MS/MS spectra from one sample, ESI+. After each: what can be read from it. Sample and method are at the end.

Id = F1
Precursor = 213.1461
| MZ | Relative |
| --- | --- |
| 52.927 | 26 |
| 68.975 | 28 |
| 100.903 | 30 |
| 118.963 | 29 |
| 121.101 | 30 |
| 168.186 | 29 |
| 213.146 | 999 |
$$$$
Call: Composition C10H22NaO3+; not identified further. Another ion of the same compound would help confirm this. Eluted at 33.6 min.

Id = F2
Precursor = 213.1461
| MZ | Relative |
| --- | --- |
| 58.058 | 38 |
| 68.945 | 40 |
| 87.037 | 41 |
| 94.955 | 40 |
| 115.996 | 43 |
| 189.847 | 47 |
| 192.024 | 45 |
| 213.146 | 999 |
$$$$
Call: Composition C10H22NaO3+; not identified further. Another ion of the same compound would help confirm this. Eluted at 34.0 min.

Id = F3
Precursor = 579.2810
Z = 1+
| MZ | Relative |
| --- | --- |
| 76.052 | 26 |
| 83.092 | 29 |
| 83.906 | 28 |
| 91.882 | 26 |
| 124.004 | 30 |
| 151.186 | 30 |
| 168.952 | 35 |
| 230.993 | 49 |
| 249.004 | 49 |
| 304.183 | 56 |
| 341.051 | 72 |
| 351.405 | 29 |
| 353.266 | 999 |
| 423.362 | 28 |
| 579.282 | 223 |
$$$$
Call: Probably SQMG 16:0, C25H48O11S, as [M+Na]+. Eluted at 34.0 min.
Peaks:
- 341.051 C9H18NaO10S+
- 353.266 C19H38NaO4+
- 579.282 C25H48NaO11S+ (precursor)

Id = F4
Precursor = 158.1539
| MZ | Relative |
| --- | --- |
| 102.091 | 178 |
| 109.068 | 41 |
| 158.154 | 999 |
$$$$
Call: Likely formula C9H19NO ([M+H]+, ion C9H20NO+). This scan alone may not settle the call. Eluted at 34.0 min.
Peaks:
- 102.091 C5H12NO+
- 158.154 C9H20NO+ (precursor)

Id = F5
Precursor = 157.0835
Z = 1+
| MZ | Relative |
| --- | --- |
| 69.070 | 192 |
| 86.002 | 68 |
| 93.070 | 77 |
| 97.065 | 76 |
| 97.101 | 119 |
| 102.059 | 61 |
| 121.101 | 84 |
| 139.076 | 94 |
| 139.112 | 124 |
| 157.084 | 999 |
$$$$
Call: Ion formula probably C6H14NaO3+. This spectrum alone may not be enough to confirm it. Eluted at 34.0 min.

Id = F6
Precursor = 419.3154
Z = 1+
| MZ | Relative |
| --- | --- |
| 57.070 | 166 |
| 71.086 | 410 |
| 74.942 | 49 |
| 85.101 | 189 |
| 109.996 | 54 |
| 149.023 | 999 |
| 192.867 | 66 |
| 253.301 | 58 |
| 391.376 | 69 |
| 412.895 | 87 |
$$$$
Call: Ranked ion formulas (unconfirmed): C26H43O4+ (62% of fragment height). The first would be C26H42O4 as [M+H]+. Assuming C26H43O4+: main product ions: 149.023 C8H5O3+, 85.101 C6H13+, 71.086 C5H11+, 57.070 C4H9+. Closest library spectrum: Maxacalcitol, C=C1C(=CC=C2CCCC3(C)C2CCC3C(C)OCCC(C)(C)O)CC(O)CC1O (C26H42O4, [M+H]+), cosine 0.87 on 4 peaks; too weak to name it. Eluted at 34.2 min.

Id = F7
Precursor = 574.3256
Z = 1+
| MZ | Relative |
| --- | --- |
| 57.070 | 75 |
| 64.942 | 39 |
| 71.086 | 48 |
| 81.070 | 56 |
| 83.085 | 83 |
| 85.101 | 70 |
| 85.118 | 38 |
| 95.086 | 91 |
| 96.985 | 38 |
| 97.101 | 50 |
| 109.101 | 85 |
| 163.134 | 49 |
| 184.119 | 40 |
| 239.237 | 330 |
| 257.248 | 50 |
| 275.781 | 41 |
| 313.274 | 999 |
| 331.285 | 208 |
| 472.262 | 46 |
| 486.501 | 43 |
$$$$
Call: A weak lead: SQMG 16:0, C25H48O11S, [M+NH4]+. Eluted at 34.3 min.
Peaks:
- 57.070 C4H9+
- 71.086 C5H11+
- 81.070 C6H9+
- 83.085 C6H11+
- 85.101 C6H13+
- 95.086 C7H11+
- 97.101 C7H13+
- 109.101 C8H13+
- 239.237 C16H31O+
- 257.248 C16H33O2+
- 313.274 C19H37O3+
- 331.285 C19H39O4+

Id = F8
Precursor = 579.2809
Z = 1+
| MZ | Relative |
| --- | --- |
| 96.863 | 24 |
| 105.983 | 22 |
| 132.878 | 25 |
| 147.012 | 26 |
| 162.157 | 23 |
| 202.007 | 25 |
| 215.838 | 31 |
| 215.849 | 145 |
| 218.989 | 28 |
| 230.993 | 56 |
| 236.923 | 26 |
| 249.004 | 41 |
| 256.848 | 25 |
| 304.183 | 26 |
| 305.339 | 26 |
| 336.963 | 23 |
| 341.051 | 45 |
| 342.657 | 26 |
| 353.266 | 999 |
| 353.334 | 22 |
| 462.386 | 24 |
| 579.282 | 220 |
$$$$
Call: A weak lead: SQMG 16:0, C25H48O11S, [M+Na]+. This scan alone may not settle the call. Eluted at 34.3 min.
Peaks:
- 341.051 C9H18NaO10S+
- 353.266 C19H38NaO4+
- 579.282 C25H48NaO11S+ (precursor)

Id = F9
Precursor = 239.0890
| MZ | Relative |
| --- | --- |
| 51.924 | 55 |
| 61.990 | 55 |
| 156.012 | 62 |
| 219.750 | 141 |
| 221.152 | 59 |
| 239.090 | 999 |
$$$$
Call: Ion formula probably C10H16NaO5+. Another ion of the same compound would help confirm this. Eluted at 34.5 min.

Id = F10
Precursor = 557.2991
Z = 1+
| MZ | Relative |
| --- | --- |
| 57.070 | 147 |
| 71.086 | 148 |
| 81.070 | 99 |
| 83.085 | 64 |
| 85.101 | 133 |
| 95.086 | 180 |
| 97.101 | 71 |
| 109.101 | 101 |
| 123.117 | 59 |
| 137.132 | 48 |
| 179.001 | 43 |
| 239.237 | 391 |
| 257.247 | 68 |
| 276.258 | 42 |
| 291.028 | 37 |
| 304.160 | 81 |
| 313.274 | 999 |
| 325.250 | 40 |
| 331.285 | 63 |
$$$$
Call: Probably SQMG 16:0, C25H48O11S, as [M+H]+. Eluted at 34.6 min.
Peaks:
- 57.070 C4H9+
- 71.086 C5H11+
- 81.070 C6H9+
- 83.085 C6H11+
- 85.101 C6H13+
- 95.086 C7H11+
- 97.101 C7H13+
- 109.101 C8H13+
- 123.117 C9H15+
- 137.132 C10H17+
- 179.001 C5H7O5S+
- 239.237 C16H31O+
- 257.247 C16H33O2+
- 313.274 C19H37O3+
- 331.285 C19H39O4+

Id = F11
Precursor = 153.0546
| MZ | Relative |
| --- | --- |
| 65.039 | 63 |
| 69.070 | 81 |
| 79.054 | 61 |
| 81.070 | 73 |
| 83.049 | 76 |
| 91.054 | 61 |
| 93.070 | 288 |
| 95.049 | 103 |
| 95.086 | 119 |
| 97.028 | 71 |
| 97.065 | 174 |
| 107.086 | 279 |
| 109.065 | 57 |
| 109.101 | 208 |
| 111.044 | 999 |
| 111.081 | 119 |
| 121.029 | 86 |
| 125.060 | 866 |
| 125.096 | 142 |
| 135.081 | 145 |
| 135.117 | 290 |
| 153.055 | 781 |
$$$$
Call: Likely formula C8H8O3 ([M+H]+, ion C8H9O3+). Eluted at 34.6 min.
Peaks:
- 65.039 C5H5+
- 69.070 C5H9+
- 79.054 C6H7+
- 81.070 C6H9+
- 83.049 C5H7O+
- 91.054 C7H7+
- 95.049 C6H7O+
- 97.028 C5H5O2+
- 97.065 C6H9O+
- 109.065 C7H9O+
- 111.044 C6H7O2+
- 121.029 C7H5O2+
- 125.060 C7H9O2+
- 153.055 C8H9O3+ (precursor)

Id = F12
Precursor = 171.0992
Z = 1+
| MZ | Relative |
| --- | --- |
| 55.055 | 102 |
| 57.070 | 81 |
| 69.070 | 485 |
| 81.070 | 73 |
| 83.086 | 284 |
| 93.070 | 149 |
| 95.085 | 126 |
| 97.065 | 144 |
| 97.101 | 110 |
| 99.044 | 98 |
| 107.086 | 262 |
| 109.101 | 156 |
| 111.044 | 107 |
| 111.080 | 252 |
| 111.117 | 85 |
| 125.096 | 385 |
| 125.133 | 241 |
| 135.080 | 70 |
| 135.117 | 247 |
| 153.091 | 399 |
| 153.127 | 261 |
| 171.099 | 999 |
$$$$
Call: Small ions: 111.044 C6H7O2+, 99.044 C5H7O2+, 97.065 C6H9O+, 57.070 C4H9+. No formula scored well. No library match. Eluted at 34.6 min.

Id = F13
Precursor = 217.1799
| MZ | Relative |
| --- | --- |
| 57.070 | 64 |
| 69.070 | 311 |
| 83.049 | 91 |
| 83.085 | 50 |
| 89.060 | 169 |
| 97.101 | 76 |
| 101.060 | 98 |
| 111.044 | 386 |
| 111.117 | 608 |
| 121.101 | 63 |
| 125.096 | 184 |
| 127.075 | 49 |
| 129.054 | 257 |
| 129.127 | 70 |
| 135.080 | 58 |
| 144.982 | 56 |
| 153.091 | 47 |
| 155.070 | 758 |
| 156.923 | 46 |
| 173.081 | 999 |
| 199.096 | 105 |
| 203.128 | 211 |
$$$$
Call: Likely formula C12H24O3 ([M+H]+, ion C12H25O3+). Eluted at 34.6 min.

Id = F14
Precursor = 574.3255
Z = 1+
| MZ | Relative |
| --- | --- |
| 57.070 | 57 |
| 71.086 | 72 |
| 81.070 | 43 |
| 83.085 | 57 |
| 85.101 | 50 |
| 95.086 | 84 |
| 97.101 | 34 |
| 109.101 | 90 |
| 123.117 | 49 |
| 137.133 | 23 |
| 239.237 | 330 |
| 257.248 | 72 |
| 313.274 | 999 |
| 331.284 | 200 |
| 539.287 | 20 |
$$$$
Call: A weak lead: SQMG 16:0, C25H48O11S, [M+NH4]+. Eluted at 34.7 min.
Peaks:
- 57.070 C4H9+
- 71.086 C5H11+
- 81.070 C6H9+
- 83.085 C6H11+
- 85.101 C6H13+
- 95.086 C7H11+
- 109.101 C8H13+
- 123.117 C9H15+
- 239.237 C16H31O+
- 257.248 C16H33O2+
- 313.274 C19H37O3+
- 331.284 C19H39O4+

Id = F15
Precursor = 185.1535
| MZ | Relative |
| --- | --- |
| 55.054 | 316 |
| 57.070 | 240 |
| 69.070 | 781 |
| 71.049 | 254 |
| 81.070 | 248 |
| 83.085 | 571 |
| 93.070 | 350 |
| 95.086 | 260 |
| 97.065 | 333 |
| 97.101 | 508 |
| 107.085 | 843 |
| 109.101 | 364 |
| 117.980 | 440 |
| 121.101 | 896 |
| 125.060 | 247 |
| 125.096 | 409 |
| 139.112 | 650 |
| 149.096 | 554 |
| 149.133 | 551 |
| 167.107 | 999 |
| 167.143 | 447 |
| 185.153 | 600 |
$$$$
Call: Composition C11H21O2+; not identified further. Eluted at 34.7 min.
Peaks:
- 55.054 C4H7+
- 57.070 C4H9+
- 69.070 C5H9+
- 71.049 C4H7O+
- 81.070 C6H9+
- 83.085 C6H11+
- 93.070 C7H9+
- 95.086 C7H11+
- 97.065 C6H9O+
- 97.101 C7H13+
- 107.085 C8H11+
- 109.101 C8H13+
- 121.101 C9H13+
- 125.096 C8H13O+
- 139.112 C9H15O+
- 149.133 C11H17+
- 167.143 C11H19O+
- 185.153 C11H21O2+ (precursor)

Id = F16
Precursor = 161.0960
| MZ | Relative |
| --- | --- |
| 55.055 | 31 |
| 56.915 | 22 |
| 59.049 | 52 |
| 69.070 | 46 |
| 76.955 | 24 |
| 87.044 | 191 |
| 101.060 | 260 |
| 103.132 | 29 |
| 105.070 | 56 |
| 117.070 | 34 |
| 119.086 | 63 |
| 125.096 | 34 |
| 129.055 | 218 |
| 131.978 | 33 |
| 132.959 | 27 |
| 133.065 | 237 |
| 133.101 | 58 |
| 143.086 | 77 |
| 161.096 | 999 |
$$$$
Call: Composition C11H13O+; not identified further. Eluted at 34.7 min.

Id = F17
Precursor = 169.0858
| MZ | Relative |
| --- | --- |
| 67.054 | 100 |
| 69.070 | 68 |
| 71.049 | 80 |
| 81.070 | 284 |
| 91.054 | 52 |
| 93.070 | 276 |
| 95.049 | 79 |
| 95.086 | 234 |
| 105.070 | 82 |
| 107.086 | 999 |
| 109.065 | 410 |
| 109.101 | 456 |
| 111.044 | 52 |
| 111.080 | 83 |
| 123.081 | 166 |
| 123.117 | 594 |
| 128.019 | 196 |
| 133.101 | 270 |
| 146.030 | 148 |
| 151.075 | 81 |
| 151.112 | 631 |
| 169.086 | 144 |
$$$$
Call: Likely formula C9H12O3 ([M+H]+, ion C9H13O3+). Eluted at 34.7 min.
Peaks:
- 67.054 C5H7+
- 69.070 C5H9+
- 71.049 C4H7O+
- 81.070 C6H9+
- 91.054 C7H7+
- 93.070 C7H9+
- 95.049 C6H7O+
- 95.086 C7H11+
- 105.070 C8H9+
- 107.086 C8H11+
- 109.065 C7H9O+
- 111.044 C6H7O2+
- 111.080 C7H11O+
- 123.081 C8H11O+
- 151.075 C9H11O2+
- 169.086 C9H13O3+ (precursor)

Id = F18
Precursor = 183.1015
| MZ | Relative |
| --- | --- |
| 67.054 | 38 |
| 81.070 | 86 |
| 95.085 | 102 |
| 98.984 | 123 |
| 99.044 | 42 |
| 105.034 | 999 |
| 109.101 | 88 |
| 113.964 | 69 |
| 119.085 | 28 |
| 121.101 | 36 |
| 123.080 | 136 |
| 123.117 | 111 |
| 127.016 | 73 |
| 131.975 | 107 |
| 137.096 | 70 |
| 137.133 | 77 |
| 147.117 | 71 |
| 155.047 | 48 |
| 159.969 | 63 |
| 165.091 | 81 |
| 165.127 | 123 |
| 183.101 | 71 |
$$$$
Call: Likely formula C10H14O3 ([M+H]+, ion C10H15O3+). Eluted at 34.7 min.
Peaks:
- 81.070 C6H9+
- 95.085 C7H11+
- 99.044 C5H7O2+
- 105.034 C7H5O+
- 109.101 C8H13+
- 123.080 C8H11O+
- 137.096 C9H13O+
- 165.091 C10H13O2+
- 183.101 C10H15O3+ (precursor)

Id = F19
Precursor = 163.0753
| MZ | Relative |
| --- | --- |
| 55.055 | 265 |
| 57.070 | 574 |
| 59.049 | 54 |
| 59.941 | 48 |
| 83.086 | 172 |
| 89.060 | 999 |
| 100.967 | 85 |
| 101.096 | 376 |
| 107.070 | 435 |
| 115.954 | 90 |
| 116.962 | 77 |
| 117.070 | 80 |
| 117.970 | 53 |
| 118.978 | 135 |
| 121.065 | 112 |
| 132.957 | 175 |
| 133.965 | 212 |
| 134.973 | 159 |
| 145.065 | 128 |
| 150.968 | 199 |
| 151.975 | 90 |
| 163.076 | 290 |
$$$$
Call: Ion formula probably C10H11O2+. This scan alone may not settle the call. Eluted at 34.7 min.

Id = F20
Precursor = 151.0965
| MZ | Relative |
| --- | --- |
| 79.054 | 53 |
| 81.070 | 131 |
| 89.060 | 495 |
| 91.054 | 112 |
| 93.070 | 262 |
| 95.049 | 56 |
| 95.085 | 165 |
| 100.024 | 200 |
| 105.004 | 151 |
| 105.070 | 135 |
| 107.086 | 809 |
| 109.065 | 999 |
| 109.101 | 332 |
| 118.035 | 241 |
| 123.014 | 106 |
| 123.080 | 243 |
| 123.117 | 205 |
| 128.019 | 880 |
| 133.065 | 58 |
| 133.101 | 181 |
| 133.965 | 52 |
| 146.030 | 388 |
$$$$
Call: Likely formula C6H14O4 ([M+H]+, ion C6H15O4+). Much of the strong signal is not assigned to this ion. Eluted at 34.7 min.

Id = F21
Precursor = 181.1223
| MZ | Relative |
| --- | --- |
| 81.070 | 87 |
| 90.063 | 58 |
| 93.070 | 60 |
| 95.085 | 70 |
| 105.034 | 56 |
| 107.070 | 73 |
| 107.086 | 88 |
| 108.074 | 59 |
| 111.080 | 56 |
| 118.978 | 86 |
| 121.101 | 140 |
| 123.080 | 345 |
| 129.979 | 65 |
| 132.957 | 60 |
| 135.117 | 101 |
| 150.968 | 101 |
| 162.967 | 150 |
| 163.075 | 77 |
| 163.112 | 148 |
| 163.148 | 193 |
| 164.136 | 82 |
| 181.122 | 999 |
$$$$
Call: Likely formula C11H16O2 ([M+H]+, ion C11H17O2+). Eluted at 34.7 min.

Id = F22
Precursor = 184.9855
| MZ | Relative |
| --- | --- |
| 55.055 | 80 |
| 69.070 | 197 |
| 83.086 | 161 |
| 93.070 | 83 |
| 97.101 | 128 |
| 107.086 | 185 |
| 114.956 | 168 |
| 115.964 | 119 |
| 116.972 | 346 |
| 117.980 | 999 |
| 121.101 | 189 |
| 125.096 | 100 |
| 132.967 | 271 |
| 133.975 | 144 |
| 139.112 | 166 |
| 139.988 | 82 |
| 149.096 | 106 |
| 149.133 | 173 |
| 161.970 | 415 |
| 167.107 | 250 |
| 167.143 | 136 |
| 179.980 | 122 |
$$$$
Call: Reads as inorganic or metal-containing ion. This scan alone may not settle the call. Eluted at 34.7 min.

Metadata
Source given for the study: environmental samples
Run details: extract: PPL solid-phase extraction; method: laboratory 24; material: algae extract 5% in marine DOM
Dataset: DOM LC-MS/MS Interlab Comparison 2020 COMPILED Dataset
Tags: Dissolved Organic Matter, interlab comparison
